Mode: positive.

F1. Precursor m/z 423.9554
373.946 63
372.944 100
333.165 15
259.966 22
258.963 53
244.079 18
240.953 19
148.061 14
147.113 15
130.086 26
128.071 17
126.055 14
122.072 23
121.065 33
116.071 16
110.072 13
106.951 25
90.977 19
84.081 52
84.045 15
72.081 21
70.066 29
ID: Low-mass fragments fit 121.065 C8H9O+, 84.081 C5H10N+, 70.066 C4H8N+. Formula: undetermined. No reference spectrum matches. Retention time: 0.3 min.

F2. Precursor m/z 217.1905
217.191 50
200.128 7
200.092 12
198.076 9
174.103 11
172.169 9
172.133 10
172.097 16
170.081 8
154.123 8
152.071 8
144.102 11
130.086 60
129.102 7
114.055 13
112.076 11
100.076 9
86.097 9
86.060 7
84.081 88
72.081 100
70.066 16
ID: Tentatively CCCC(C)NC(CCCCN)C(=O)O (C11H24N2O2, [M+H]+). Likely class: Carboxylic acids and derivatives. Confidence 0.53. Retention time: 0.4 min.
Possible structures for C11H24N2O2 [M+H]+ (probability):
  CCCC(C)NC(CCCCN)C(=O)O (53%)
  2-amino-6-(pentan-2-ylamino)hexanoic acid, CCCC(C)NCCCCC(N)C(=O)O (5%)
  other (42%)

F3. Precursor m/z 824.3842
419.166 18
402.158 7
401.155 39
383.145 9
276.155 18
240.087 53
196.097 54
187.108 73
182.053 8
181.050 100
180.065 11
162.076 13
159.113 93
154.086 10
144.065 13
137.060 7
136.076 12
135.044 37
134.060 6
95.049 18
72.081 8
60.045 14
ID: Low-mass fragments fit 159.113 C7H15N2O2+, 95.049 C6H7O+, 60.045 C2H6NO+. Formula: undetermined. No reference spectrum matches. Retention time: 0.5 min.

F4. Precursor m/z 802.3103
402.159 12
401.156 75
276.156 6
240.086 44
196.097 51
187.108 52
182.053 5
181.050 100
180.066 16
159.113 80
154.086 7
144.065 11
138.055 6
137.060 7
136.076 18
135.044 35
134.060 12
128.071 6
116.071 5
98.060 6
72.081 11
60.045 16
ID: Low-mass fragments fit 159.113 C7H15N2O2+, 136.076 C8H10NO+, 60.045 C2H6NO+. Formula: undetermined. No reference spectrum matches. Retention time: 0.5 min.

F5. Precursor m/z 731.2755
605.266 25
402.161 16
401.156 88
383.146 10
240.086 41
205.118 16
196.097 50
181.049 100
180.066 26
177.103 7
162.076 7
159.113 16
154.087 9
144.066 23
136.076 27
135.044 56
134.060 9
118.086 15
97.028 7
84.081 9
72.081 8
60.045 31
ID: Low-mass fragments fit 144.066 C6H10NO3+, 136.076 C8H10NO+, 60.045 C2H6NO+. Formula: undetermined. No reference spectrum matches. Retention time: 0.5 min.

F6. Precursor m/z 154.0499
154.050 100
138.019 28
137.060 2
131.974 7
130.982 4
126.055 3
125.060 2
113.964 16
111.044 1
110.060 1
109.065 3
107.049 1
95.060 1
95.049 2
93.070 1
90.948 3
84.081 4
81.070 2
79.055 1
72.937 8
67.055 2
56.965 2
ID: Best ion formula, uncertain: C7H8NO3+. Possibly formed in the source. Retention time: 0.6 min.

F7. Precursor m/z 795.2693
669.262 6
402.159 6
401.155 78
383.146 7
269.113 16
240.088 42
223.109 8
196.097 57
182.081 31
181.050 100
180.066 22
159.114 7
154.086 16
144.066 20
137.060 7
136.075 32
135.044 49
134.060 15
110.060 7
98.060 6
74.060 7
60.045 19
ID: Low-mass fragments fit 144.066 C6H10NO3+, 74.060 C3H8NO+, 60.045 C2H6NO+. Formula: undetermined. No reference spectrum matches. Retention time: 0.6 min.

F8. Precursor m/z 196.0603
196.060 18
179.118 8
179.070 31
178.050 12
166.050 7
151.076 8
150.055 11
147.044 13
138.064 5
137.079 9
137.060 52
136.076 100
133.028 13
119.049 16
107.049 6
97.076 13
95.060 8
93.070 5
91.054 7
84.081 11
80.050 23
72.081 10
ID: Neutral losses: H2O to 178.050, CH2O2 to 150.055. Fragments: 137.060 C8H9O2+, 119.049 C8H7O+, 80.050 C5H6N+. Likely formula C9H9NO4 ([M+H]+, ion C9H10NO4+). Confidence 0.76. Retention time: 0.7 min.
Possible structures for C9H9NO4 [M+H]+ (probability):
  Dopaquinone, NC(CC1=CC(=O)C(=O)C=C1)C(=O)O (11%)
  other (89%)

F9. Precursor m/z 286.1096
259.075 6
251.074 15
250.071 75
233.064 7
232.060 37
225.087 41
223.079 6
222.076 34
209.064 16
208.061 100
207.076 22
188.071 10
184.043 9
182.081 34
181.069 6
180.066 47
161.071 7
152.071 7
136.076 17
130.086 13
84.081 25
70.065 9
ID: Low-mass fragments fit 130.086 C6H12NO2+, 84.081 C5H10N+, 70.065 C4H8N+. Formula: undetermined. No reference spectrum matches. Retention time: 0.7 min.

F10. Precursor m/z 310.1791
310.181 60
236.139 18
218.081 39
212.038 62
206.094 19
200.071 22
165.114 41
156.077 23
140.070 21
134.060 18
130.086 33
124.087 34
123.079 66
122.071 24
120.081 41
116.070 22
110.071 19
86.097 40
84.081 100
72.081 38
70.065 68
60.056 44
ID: Low-mass fragments fit 120.081 C8H10N+, 84.081 C5H10N+, 70.065 C4H8N+. Ranked ion formulas (unconfirmed): C12H28N3O4S+ (score 0.09, explains 76%). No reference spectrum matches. Retention time: 0.7 min.

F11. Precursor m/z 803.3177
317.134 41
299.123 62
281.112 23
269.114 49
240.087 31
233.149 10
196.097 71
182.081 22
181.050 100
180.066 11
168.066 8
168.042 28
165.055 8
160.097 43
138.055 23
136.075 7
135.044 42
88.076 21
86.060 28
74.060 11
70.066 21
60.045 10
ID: Low-mass fragments fit 160.097 C7H14NO3+, 88.076 C4H10NO+, 86.060 C4H8NO+. Formula: undetermined. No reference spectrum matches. Retention time: 0.7 min.

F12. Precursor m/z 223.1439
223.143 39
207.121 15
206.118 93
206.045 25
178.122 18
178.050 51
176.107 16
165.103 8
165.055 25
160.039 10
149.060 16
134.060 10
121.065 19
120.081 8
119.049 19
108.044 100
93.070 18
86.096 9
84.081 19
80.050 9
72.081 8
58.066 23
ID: Neutral losses: NH3 to 206.118, CH3NO to 178.122. Best ion formula, uncertain: C12H19N2O2+. Confidence 0.89. Retention time: 0.8 min.

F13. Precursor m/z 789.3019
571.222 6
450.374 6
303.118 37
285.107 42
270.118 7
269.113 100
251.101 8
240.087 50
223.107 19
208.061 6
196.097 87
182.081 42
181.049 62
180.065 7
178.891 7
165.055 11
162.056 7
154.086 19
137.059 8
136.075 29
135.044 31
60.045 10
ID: Low-mass fragments fit 154.086 C8H12NO2+, 60.045 C2H6NO+. Formula: undetermined. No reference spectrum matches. Retention time: 0.8 min.

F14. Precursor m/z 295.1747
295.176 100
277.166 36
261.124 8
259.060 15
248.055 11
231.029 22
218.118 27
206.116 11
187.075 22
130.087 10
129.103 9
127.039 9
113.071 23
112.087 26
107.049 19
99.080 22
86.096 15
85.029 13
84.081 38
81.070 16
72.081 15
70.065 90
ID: Low-mass fragments fit 112.087 C5H10N3+, 84.081 C5H10N+, 70.065 C4H8N+. Ranked ion formulas (unconfirmed): C14H23N4O3+ (score 0.58, explains 87%). The first would be C14H22N4O3 as [M+H]+. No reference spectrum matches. Retention time: 0.8 min.

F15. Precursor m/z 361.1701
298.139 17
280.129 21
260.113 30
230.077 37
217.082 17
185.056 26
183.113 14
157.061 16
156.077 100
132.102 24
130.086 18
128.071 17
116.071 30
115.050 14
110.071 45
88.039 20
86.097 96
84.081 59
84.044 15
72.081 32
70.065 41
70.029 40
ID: Tentatively Leu-Asn-Asp, CC(C)CC(N)C(=O)NC(CC(N)=O)C(=O)NC(CC(=O)O)C(=O)O or a related isomer (C14H24N4O7, [M+H]+). Confidence 0.51. Retention time: 0.9 min.

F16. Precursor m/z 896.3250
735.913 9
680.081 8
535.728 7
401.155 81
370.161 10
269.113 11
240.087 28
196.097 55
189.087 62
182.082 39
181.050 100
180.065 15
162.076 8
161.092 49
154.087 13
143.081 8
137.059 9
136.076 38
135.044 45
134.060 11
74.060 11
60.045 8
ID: Low-mass fragments fit 161.092 C6H13N2O3+, 154.087 C8H12NO2+, 74.060 C3H8NO+. Formula: undetermined. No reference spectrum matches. Retention time: 1.0 min.

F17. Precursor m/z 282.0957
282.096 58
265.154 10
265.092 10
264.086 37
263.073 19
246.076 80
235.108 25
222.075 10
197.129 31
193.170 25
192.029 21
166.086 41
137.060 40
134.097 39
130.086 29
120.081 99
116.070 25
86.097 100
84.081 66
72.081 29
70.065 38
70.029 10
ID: Neutral losses: H2O to 264.086, C2H4O2 to 222.075. Fragment formulas: 246.076 C13H12NO4+, 120.081 C8H10N+, 86.097 C5H12N+, 84.081 C5H10N+. Best ion formula, uncertain: C13H16NO6+. Confidence 0.69. Retention time: 1.3 min.

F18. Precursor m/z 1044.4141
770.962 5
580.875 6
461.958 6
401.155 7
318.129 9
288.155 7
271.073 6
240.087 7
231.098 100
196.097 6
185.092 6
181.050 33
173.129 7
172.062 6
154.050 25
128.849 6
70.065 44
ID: Low-mass fragments fit 173.129 C8H17N2O2+, 154.050 C7H8NO3+, 70.065 C4H8N+. Formula: undetermined. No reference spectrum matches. Retention time: 1.5 min.

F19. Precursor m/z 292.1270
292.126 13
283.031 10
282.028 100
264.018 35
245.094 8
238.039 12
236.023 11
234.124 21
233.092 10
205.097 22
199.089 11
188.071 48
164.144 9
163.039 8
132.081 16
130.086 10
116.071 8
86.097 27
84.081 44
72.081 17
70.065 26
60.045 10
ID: Ion formula C14H18N3O4+; adduct and structure open. Likely class: Carboxylic acids and derivatives. Confidence 0.99. Retention time: 1.5 min.

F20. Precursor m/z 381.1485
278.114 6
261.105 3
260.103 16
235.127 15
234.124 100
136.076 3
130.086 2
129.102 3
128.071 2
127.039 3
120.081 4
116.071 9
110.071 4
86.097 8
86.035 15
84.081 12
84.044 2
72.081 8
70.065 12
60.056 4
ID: Low-mass fragments fit 116.071 C5H10NO2+, 84.081 C5H10N+, 70.065 C4H8N+. Formula: undetermined. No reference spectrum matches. Retention time: 1.7 min.

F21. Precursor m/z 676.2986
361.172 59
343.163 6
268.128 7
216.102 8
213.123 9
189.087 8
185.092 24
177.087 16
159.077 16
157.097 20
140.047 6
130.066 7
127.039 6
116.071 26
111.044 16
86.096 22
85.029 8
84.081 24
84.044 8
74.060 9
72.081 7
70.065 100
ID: Low-mass fragments fit 116.071 C5H10NO2+, 84.081 C5H10N+, 70.065 C4H8N+. Formula: undetermined. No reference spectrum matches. Retention time: 1.8 min.

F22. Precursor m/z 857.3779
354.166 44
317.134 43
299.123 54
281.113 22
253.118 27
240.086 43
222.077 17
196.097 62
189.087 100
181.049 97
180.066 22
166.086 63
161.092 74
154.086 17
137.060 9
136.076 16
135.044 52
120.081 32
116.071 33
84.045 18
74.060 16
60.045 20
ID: Low-mass fragments fit 161.092 C6H13N2O3+, 120.081 C8H10N+, 116.071 C5H10NO2+. Formula: undetermined. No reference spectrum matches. Retention time: 1.9 min.

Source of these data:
Organism or sample type: Mus musculus
MS platform: Q Exactive
Preparation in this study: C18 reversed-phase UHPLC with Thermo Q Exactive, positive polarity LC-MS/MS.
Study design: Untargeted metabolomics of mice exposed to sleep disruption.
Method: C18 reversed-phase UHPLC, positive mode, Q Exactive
Treatment: sleep disruption (group not specified)
Strain: C57BL/6N
Dataset: ONR MouseStudy
